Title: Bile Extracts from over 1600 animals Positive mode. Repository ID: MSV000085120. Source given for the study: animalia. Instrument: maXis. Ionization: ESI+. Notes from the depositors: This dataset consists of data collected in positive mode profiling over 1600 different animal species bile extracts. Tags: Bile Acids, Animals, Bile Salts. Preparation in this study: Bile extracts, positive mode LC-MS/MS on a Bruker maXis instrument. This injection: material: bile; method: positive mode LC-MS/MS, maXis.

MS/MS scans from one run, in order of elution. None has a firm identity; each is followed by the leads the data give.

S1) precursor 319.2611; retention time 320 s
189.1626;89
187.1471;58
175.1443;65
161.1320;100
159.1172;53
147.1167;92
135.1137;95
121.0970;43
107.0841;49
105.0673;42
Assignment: By mass alone: 161.1320 C12H17+, 107.0841 C8H11+.

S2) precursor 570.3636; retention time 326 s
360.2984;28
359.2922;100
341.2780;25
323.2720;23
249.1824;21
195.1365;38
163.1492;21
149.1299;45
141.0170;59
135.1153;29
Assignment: By mass alone: 135.1153 C10H15+.

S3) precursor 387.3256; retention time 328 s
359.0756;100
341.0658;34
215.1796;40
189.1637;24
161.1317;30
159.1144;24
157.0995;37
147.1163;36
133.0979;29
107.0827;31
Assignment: Ion formula probably C26H43O2+. This scan alone may not settle the call. Much of the strong signal is not assigned to this ion.
